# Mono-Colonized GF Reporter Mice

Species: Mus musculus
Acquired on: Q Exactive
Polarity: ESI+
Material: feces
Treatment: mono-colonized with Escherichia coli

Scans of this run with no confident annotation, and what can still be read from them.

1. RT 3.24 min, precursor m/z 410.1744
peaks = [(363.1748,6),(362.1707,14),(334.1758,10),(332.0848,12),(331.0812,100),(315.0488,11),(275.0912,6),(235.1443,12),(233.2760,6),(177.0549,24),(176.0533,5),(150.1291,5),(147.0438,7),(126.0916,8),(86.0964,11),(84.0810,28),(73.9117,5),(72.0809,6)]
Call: Composition C19H28N3O5S+; not identified further. This scan alone may not settle the call. Some main peaks are unassigned, so the spectrum may be mixed.

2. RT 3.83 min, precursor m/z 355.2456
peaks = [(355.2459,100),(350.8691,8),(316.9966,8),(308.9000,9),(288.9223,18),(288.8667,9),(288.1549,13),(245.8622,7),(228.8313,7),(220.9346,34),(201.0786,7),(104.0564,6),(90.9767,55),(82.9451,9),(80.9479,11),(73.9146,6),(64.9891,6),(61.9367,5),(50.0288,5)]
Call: Composition C18H36NaO5+; not identified further. This ion alone may not settle the call. Some main peaks are unassigned, so the spectrum may be mixed.

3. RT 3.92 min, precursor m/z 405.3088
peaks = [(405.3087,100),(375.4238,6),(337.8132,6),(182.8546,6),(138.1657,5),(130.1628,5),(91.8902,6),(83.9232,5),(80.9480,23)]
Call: Ion formula probably C22H42N2NaO3+. This ion alone may not settle the call.

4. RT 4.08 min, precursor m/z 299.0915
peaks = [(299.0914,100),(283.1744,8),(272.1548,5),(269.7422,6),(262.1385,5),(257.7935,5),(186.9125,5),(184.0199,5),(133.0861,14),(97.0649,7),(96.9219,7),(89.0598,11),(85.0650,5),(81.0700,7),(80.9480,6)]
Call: Ion formula probably C17H15O5+. This scan alone may not settle the call.

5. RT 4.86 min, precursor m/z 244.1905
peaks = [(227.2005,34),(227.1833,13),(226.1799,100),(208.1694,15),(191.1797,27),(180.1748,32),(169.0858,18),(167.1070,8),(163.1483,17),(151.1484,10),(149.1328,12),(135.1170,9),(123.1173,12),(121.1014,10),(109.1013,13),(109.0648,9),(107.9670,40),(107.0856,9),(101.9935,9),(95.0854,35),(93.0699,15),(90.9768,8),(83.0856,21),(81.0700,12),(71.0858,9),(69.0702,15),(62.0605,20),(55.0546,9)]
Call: C13H26NO3+; most likely C13H25NO3 as [M+H]+. No structure assigned.
Fragment ions: 55.0546 C4H7+; 62.0605 C2H8NO+; 69.0702 C5H9+; 71.0858 C5H11+; 81.0700 C6H9+; 83.0856 C6H11+; 93.0699 C7H9+; 95.0854 C7H11+; 107.0856 C8H11+; 109.0648 C7H9O+; 109.1013 C8H13+; 121.1014 C9H13+; 123.1173 C9H15+; 135.1170 C10H15+; 149.1328 C11H17+ (loss of C2H9NO3); 151.1484 C11H19+ (loss of C2H7NO3); 163.1483 C12H19+ (loss of CH7NO3); 167.1070 C10H15O2+ (loss of C3H11NO); 180.1748 C12H22N+ (loss of CH2O2 + H2O); 208.1694 C13H22NO+ (loss of 2 H2O); 226.1799 C13H24NO2+ (loss of H2O)

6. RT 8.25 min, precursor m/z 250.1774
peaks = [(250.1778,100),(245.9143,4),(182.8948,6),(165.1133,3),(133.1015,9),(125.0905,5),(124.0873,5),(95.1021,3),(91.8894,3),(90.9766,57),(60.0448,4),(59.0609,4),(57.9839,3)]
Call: Ion formula probably C13H25NNaO2+. This ion alone may not settle the call.

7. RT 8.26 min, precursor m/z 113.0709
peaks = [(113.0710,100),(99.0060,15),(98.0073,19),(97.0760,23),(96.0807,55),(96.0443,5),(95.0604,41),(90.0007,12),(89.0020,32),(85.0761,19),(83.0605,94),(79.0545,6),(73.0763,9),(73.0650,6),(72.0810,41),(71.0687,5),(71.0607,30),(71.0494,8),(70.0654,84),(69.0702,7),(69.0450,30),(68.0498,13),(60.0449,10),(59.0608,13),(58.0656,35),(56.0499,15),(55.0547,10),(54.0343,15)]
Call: C5H9N2O+; most likely C5H8N2O as [M+H]+. No structure assigned.
Fragment ions: 54.0343 C3H4N+ (loss of C2H5NO); 55.0547 C4H7+ (loss of CH2N2O); 56.0499 C3H6N+ (loss of C2H3NO); 58.0656 C3H8N+ (loss of C2HNO); 59.0608 C2H7N2+ (loss of C3H2O); 60.0449 C2H6NO+ (loss of C3H3N); 68.0498 C4H6N+ (loss of CH3NO); 69.0450 C3H5N2+ (loss of C2H4O); 70.0654 C4H8N+ (loss of HNCO); 71.0607 C3H7N2+ (loss of C2H2O); 73.0650 C4H9O+ (loss of CN2); 83.0605 C4H7N2+ (loss of CH2O); 85.0761 C4H9N2+ (loss of CO); 95.0604 C5H7N2+ (loss of H2O); 96.0443 C5H6NO+ (loss of NH3); 113.0710 precursor

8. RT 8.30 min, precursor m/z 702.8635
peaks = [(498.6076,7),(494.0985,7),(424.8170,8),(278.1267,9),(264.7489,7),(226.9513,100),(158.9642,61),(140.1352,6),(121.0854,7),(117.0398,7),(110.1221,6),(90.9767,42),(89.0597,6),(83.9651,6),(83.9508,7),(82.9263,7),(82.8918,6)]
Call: Small ions: 121.0854 C5H13O3+, 89.0597 C4H9O2+.

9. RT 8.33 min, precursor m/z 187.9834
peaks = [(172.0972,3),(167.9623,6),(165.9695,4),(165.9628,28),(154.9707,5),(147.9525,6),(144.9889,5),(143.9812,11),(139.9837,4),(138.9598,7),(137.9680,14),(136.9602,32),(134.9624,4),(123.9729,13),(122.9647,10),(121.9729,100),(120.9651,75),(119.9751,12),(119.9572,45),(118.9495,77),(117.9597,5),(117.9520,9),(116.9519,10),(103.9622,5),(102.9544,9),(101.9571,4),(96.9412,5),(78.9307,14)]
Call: Likely inorganic or metal-containing ion.

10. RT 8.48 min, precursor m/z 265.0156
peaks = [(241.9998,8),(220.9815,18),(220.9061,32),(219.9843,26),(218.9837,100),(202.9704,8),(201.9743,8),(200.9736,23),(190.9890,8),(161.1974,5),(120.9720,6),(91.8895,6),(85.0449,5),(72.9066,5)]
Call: Likely inorganic or metal-containing ion.

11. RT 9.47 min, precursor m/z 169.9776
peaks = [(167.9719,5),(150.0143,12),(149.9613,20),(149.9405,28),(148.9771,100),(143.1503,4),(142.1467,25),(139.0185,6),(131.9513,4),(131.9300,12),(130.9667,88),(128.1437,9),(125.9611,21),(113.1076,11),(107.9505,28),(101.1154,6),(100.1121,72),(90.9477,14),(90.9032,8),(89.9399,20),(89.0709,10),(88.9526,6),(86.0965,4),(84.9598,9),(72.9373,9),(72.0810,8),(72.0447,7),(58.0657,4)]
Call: Likely iron adduct ion: FeC4H6N2O2+.
